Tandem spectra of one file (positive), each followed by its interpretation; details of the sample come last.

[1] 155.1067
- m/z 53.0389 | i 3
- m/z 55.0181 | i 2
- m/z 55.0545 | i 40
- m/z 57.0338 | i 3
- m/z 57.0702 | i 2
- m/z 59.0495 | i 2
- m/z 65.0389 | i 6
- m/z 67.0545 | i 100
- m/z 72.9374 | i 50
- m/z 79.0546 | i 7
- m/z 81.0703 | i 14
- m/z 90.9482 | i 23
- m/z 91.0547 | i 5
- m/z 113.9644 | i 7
Likely formula C9H14O2 ([M+H]+, ion C9H15O2+). Estimated probability 0.86. Retention time: 13.8 min.
Fragment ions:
55.0545 = C4H7+ (C5H8O2 lost)
65.0389 = C5H5+ (C4H10O2 lost)
67.0545 = C5H7+ (C4H8O2 lost)
79.0546 = C6H7+ (C3H8O2 lost)
81.0703 = C6H9+ (C3H6O2 lost)
91.0547 = C7H7+ (C2H8O2 lost)

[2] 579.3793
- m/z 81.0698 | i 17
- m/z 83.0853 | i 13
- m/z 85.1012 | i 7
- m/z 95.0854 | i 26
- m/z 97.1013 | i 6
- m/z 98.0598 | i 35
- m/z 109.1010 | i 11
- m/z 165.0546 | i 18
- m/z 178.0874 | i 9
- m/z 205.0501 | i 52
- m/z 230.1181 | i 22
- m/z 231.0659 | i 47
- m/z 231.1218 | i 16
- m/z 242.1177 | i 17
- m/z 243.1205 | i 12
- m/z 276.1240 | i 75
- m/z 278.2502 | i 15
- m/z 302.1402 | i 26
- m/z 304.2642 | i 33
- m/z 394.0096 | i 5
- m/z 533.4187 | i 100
Best ion formula, uncertain: C35H51N2O5+. Estimated probability 0.51. Retention time: 13.8 min.
Fragment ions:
81.0698 = C6H9+
83.0853 = C6H11+
85.1012 = C6H13+
95.0854 = C7H11+
97.1013 = C7H13+
98.0598 = C5H8NO+
109.1010 = C8H13+
165.0546 = C9H9O3+
205.0501 = C11H9O4+
230.1181 = C14H16NO2+
231.0659 = C13H11O4+
231.1218 = C11H19O5+
242.1177 = C15H16NO2+
302.1402 = C20H18N2O+•
304.2642 = C20H34NO+

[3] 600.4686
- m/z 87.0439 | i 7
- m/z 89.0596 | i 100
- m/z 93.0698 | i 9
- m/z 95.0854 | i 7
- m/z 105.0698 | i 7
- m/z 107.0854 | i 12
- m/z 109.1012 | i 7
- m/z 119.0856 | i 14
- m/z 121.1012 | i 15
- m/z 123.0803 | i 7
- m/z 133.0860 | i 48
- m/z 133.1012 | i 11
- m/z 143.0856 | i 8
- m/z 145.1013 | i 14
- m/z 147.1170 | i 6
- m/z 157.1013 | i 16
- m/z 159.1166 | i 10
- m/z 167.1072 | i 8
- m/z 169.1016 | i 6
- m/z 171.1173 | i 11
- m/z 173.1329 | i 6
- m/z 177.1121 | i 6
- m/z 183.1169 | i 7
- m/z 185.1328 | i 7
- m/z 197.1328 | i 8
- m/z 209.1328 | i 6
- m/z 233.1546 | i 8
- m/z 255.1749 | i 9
Likely Polidocanol, CCCCCCCCCCCCOCCOCCOCCOCCOCCOCCOCCOCCOCCO or a close isomer (C30H62O10, [M+NH4]+). This scan alone may not settle the call. Estimated probability 0.73. Retention time: 13.8 min.
Fragment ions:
87.0439 = C4H7O2+
89.0596 = C4H9O2+
93.0698 = C7H9+
95.0854 = C7H11+
105.0698 = C8H9+
107.0854 = C8H11+
109.1012 = C8H13+
119.0856 = C9H11+
121.1012 = C9H13+
123.0803 = C8H11O+
133.0860 = C6H13O3+
133.1012 = C10H13+
143.0856 = C11H11+
145.1013 = C11H13+
147.1170 = C11H15+
157.1013 = C12H13+
159.1166 = C12H15+
167.1072 = C10H15O2+
169.1016 = C13H13+
171.1173 = C13H15+
173.1329 = C13H17+
177.1121 = C8H17O4+
183.1169 = C14H15+
185.1328 = C14H17+
197.1328 = C15H17+
209.1328 = C16H17+
255.1749 = C18H23O+
Candidates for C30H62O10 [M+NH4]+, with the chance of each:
Polidocanol, CCCCCCCCCCCCOCCOCCOCCOCCOCCOCCOCCOCCOCCO: 0.73
other: 0.27

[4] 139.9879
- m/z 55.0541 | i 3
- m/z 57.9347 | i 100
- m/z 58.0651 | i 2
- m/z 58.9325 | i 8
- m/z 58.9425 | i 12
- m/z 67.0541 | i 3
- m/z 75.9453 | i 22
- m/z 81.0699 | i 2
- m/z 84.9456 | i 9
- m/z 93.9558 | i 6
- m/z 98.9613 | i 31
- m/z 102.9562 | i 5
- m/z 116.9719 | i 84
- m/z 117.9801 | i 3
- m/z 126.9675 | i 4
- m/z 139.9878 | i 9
Likely inorganic or metal-containing ion. Estimated probability 0.80. Retention time: 13.7 min.

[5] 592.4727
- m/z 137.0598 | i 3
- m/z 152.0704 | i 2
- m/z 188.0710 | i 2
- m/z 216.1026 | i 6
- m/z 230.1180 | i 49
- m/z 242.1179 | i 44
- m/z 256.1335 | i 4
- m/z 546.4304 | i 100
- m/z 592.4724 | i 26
Precursor loses C2H6O to 546.4304. Ranked ion formulas (unconfirmed): C39H62NO3+ 0.90. Top candidate: [M+H]+ of C39H61NO3. Assuming C39H62NO3+: assigned ions: 546.4304 C37H56NO2+, 242.1179 C15H16NO2+, 230.1180 C14H16NO2+, 216.1026 C13H14NO2+. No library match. Retention time: 13.8 min.

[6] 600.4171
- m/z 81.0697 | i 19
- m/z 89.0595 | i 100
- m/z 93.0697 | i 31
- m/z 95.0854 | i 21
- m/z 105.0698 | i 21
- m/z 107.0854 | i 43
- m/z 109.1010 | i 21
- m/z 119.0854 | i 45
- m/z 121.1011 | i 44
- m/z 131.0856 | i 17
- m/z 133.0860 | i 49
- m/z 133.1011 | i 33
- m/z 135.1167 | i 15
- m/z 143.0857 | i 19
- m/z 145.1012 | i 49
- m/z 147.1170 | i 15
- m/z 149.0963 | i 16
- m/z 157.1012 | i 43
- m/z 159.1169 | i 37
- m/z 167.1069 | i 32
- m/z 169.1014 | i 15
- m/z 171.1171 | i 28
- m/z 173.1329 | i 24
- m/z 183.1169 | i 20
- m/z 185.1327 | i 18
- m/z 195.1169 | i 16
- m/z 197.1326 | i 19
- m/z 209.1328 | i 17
Low-mass fragments fit 173.1329 C13H17+, 171.1171 C13H15+, 169.1014 C13H13+, 167.1069 C10H15O2+, 159.1169 C12H15+, 157.1012 C12H13+, 149.0963 C10H13O+, 147.1170 C11H15+, 145.1012 C11H13+, 143.0857 C11H11+, 135.1167 C10H15+, 133.1011 C10H13+, 133.0860 C6H13O3+, 131.0856 C10H11+, 121.1011 C9H13+, 119.0854 C9H11+, 109.1010 C8H13+, 107.0854 C8H11+, 105.0698 C8H9+, 95.0854 C7H11+, 93.0697 C7H9+, 89.0595 C4H9O2+, 81.0697 C6H9+. Possible markers: 133.0860 (polyethylene glycol unit), 89.0595 (polyethylene glycol unit). No confident formula. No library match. Retention time: 13.9 min.

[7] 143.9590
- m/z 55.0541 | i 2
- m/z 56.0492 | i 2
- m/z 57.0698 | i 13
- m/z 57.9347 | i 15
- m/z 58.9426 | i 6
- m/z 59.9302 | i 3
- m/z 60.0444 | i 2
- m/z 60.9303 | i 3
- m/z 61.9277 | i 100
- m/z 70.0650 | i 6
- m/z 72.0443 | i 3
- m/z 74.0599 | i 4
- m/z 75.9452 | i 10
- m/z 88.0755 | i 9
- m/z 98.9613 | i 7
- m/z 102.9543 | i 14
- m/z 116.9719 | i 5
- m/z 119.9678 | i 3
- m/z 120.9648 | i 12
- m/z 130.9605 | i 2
Likely inorganic or metal-containing ion. Estimated probability 0.80. Retention time: 13.7 min.

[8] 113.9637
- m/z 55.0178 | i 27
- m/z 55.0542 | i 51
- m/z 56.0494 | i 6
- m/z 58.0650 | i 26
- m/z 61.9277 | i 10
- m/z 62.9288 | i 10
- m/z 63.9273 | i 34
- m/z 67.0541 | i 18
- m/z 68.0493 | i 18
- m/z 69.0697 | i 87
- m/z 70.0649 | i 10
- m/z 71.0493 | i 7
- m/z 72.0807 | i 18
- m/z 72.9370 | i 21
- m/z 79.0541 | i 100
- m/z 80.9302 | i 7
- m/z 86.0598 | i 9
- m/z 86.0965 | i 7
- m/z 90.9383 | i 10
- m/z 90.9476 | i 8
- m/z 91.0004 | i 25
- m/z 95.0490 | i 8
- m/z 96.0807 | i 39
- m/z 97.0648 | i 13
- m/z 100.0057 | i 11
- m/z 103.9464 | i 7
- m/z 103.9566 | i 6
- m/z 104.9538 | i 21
No confident formula. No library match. Retention time: 13.7 min.

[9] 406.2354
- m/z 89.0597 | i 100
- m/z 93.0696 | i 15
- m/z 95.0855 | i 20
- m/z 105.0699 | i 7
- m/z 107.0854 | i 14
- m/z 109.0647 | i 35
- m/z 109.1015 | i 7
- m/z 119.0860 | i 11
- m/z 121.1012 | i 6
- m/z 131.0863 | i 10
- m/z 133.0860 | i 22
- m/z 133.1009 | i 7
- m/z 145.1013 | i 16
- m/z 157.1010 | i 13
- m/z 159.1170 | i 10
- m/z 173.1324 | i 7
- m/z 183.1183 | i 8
Tentatively guineensine, CC(C)CNC(=O)C=CC=CCCCCCCC=Cc1ccc2c(c1)OCO2 or a related isomer (C24H33NO3, [M+Na]+). Class: Benzodioxoles. Another ion of the same compound would help confirm this. Estimated probability 0.63. Retention time: 13.7 min.
Fragment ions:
93.0696 = C7H9+
95.0855 = C7H11+
105.0699 = C8H9+
107.0854 = C8H11+
109.0647 = C7H9O+
109.1015 = C8H13+
119.0860 = C9H11+
121.1012 = C9H13+
131.0863 = C10H11+
133.1009 = C10H13+
145.1013 = C11H13+
157.1010 = C12H13+
159.1170 = C12H15+
173.1324 = C13H17+

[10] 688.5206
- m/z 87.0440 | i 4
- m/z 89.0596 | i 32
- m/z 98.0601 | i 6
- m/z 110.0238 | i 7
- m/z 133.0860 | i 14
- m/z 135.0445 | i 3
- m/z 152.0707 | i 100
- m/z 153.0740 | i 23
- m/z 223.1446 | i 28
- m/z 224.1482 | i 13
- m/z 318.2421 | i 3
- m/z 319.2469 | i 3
Best ion formula, uncertain: C34H74NO12+. Estimated probability 0.58. Retention time: 13.8 min.
Fragment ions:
89.0596 = C4H9O2+
133.0860 = C6H13O3+
152.0707 = C8H10NO2+

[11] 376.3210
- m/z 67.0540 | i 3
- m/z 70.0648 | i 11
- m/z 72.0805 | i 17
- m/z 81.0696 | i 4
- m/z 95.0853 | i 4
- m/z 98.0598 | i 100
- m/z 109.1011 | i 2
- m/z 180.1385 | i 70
Tentatively the lipid FA 20:3;O amide of pyrrolidine (C24H41NO2, [M+H]+). Estimated probability 0.58. Retention time: 13.8 min.
Fragment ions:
70.0648 = C4H8N+
72.0805 = C4H10N+
81.0696 = C6H9+
95.0853 = C7H11+
98.0598 = C5H8NO+
180.1385 = C11H18NO+ (C13H24O lost)

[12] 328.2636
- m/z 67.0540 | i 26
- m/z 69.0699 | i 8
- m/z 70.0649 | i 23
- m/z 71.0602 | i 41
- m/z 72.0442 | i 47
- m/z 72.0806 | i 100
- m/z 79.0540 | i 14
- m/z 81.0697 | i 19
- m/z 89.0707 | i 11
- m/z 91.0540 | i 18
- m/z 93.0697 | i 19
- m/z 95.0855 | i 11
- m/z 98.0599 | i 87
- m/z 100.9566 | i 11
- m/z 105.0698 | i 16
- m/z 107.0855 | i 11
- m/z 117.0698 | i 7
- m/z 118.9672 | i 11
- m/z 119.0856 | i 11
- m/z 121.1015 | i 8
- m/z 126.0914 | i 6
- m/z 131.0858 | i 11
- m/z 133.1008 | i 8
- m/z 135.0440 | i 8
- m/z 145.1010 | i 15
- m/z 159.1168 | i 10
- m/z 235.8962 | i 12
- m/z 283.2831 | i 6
Tentatively the lipid FA 18:5 amide of pyrrolidine (C22H33NO, [M+H]+). Estimated probability 0.68. Retention time: 13.8 min.
Fragment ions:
67.0540 = C5H7+
69.0699 = C5H9+
70.0649 = C4H8N+
72.0442 = C3H6NO+
72.0806 = C4H10N+
79.0540 = C6H7+
81.0697 = C6H9+
91.0540 = C7H7+
93.0697 = C7H9+
95.0855 = C7H11+
98.0599 = C5H8NO+
105.0698 = C8H9+
107.0855 = C8H11+
117.0698 = C9H9+
119.0856 = C9H11+
121.1015 = C9H13+
126.0914 = C7H12NO+
131.0858 = C10H11+ (C12H23NO lost)
133.1008 = C10H13+ (C12H21NO lost)
145.1010 = C11H13+ (C11H21NO lost)
159.1168 = C12H15+ (C10H19NO lost)

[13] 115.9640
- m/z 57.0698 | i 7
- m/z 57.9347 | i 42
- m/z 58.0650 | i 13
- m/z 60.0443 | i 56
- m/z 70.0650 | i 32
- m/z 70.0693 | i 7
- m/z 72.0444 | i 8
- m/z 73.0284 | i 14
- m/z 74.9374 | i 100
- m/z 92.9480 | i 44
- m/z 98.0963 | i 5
Reads as nickel adduct ion (NiC2H4NO+). Estimated probability 0.86. Retention time: 13.7 min.

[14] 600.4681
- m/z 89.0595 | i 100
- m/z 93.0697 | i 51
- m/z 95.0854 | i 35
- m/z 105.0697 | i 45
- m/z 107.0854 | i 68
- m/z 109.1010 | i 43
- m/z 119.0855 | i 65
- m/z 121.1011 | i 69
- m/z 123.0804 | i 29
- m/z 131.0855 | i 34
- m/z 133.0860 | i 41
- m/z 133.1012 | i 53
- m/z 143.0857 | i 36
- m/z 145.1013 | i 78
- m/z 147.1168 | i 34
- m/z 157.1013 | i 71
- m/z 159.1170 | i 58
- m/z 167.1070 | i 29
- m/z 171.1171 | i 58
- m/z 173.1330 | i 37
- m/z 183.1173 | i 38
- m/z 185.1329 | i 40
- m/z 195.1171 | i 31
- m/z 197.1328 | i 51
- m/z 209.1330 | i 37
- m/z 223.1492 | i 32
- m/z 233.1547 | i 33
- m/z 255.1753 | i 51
Likely Polidocanol, CCCCCCCCCCCCOCCOCCOCCOCCOCCOCCOCCOCCOCCO or a close isomer (C30H62O10, [M+NH4]+). This scan alone may not settle the call. Estimated probability 0.73. Retention time: 13.8 min.
Fragment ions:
89.0595 = C4H9O2+
93.0697 = C7H9+
95.0854 = C7H11+
105.0697 = C8H9+
107.0854 = C8H11+
109.1010 = C8H13+
119.0855 = C9H11+
121.1011 = C9H13+
123.0804 = C8H11O+
131.0855 = C10H11+
133.0860 = C6H13O3+
133.1012 = C10H13+
143.0857 = C11H11+
145.1013 = C11H13+
147.1168 = C11H15+
157.1013 = C12H13+
159.1170 = C12H15+
167.1070 = C10H15O2+
171.1171 = C13H15+
173.1330 = C13H17+
183.1173 = C14H15+
185.1329 = C14H17+
195.1171 = C15H15+
197.1328 = C15H17+
209.1330 = C16H17+
Candidates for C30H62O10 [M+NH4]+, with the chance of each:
Polidocanol, CCCCCCCCCCCCOCCOCCOCCOCCOCCOCCOCCOCCOCCO: 0.73
other: 0.27

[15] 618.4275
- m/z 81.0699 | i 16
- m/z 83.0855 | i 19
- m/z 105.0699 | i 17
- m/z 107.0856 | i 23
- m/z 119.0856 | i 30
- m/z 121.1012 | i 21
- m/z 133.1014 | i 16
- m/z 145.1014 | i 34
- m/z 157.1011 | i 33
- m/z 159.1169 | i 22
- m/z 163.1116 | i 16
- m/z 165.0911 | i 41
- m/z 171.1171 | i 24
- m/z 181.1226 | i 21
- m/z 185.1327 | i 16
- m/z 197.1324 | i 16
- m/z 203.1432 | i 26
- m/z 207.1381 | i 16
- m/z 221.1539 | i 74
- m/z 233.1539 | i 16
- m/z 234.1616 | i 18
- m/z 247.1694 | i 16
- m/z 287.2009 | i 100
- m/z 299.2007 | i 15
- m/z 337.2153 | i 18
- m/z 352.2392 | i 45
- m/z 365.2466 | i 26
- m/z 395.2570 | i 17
Low-mass fragments fit 171.1171 C13H15+, 165.0911 C10H13O2+, 163.1116 C11H15O+, 159.1169 C12H15+, 157.1011 C12H13+, 145.1014 C11H13+, 133.1014 C10H13+, 121.1012 C9H13+, 119.0856 C9H11+, 107.0856 C8H11+, 105.0699 C8H9+, 83.0855 C6H11+, 81.0699 C6H9+. Ranked ion formulas (unconfirmed): C38H56N3O4+ 0.29. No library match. Retention time: 13.8 min.

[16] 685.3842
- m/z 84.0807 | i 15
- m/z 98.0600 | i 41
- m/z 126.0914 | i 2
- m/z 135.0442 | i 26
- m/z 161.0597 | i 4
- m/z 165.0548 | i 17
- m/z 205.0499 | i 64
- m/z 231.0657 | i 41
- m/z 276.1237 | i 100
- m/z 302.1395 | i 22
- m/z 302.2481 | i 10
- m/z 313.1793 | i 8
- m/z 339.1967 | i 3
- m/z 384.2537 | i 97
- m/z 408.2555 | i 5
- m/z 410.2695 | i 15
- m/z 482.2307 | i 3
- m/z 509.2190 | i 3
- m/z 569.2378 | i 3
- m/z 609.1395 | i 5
Low-mass fragments fit 98.0600 C5H8NO+, 84.0807 C5H10N+. No confident formula. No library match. Retention time: 13.7 min.

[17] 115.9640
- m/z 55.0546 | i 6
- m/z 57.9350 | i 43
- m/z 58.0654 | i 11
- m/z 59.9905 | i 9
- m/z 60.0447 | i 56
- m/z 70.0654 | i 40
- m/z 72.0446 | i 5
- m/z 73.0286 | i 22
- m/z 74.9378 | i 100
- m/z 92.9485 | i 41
Reads as nickel adduct ion (NiC2H4NO+). Estimated probability 0.86. Retention time: 13.8 min.

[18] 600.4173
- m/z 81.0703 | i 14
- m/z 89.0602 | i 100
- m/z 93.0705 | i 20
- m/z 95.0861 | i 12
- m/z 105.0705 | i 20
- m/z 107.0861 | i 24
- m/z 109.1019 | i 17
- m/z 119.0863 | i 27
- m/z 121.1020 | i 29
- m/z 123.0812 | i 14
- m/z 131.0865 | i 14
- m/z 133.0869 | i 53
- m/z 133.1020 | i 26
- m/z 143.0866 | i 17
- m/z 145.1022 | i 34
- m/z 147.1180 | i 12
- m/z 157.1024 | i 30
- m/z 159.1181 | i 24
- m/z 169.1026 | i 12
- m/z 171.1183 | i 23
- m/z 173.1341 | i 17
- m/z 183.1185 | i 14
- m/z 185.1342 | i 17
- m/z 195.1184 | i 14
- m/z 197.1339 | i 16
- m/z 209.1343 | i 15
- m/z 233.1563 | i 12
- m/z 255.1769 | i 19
Low-mass fragments fit 95.0861 C7H11+, 93.0705 C7H9+, 89.0602 C4H9O2+, 81.0703 C6H9+. Possible markers: 89.0602 (polyethylene glycol unit). No confident formula. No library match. Retention time: 13.7 min.

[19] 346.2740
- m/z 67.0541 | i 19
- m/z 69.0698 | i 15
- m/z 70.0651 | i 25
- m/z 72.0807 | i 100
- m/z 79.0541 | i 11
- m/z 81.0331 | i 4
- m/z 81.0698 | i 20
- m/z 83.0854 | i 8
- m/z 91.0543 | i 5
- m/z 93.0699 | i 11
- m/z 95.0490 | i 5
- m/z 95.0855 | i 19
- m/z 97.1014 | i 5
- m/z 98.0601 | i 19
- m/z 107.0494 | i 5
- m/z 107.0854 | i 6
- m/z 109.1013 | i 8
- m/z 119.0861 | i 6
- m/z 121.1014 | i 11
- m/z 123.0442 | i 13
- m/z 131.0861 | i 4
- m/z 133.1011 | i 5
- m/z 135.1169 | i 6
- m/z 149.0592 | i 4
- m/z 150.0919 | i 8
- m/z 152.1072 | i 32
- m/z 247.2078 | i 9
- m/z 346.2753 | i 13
Likely formula C22H35NO2 ([M+H]+, ion C22H36NO2+). Estimated probability 0.78. Retention time: 13.8 min.
Fragment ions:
67.0541 = C5H7+
69.0698 = C5H9+
70.0651 = C4H8N+
72.0807 = C4H10N+
79.0541 = C6H7+
81.0331 = C5H5O+
81.0698 = C6H9+
83.0854 = C6H11+
91.0543 = C7H7+
93.0699 = C7H9+
95.0490 = C6H7O+
95.0855 = C7H11+
97.1014 = C7H13+
98.0601 = C5H8NO+
107.0494 = C7H7O+
107.0854 = C8H11+
109.1013 = C8H13+
119.0861 = C9H11+
121.1014 = C9H13+
123.0442 = C7H7O2+
133.1011 = C10H13+
135.1169 = C10H15+
150.0919 = C9H12NO+ (C13H24O lost)
152.1072 = C9H14NO+ (C13H22O lost)
346.2753 = precursor

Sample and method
Organism: Piper
Instrument: Orbitrap ID-X
Preparation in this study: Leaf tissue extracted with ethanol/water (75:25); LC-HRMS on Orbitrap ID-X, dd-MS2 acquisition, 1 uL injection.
Sample metadata: method: LC-HRMS Orbitrap ID-X, dd-MS2, 1 uL injection; material: leaf; extract: ethanol/water 75:25
Title: Piper Plants LC-HRMS Screening
